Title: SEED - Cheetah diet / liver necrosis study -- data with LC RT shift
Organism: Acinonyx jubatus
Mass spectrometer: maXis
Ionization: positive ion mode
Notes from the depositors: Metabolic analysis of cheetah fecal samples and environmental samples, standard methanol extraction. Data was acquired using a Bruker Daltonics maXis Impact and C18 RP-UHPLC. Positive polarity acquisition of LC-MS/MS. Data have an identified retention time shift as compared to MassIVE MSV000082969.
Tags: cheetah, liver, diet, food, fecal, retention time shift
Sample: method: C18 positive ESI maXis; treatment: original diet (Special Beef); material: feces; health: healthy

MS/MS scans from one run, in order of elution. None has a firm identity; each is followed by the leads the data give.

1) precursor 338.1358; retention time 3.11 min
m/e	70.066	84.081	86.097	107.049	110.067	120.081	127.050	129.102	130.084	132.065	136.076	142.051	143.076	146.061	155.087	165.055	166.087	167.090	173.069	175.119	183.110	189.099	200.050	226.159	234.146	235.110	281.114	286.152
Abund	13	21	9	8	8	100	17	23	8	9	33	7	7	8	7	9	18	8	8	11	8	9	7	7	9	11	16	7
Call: Best ion formula, uncertain: C15H20N3O6+. A better scan would help confirm this.
Ranked candidates for C15H19N3O6 [M+H]+: Asp-Gly-Phe, NC(CC(=O)O)C(=O)NCC(=O)NC(Cc1ccccc1)C(=O)O, p=0.11; Gly-Asp-Phe, NCC(=O)NC(CC(=O)O)C(=O)NC(Cc1ccccc1)C(=O)O, p=0.05; other, p=0.84

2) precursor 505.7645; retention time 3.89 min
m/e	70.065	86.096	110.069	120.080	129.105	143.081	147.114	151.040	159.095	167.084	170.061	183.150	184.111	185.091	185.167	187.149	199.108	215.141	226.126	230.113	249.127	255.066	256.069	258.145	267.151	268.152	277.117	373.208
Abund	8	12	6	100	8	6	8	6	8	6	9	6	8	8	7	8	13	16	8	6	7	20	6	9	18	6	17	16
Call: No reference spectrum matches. No formula scored well. Small ions: 120.080 C8H10N+, 86.096 C5H12N+, 70.065 C4H8N+. Commonly read as 120.080 (phenylalanine immonium), though other structures fit.

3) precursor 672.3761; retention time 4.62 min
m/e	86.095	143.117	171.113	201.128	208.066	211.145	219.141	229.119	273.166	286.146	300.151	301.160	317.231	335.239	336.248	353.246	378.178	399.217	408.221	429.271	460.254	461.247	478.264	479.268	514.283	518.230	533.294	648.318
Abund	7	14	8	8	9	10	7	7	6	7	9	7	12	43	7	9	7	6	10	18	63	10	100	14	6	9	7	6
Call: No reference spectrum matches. No formula scored well. Small ions: 171.113 C8H15N2O2+, 143.117 C7H15N2O+.

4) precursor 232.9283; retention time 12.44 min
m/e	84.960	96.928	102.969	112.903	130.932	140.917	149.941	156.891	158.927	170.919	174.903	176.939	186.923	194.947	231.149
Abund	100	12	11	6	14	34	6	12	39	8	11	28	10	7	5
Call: Likely inorganic or metal-containing ion.
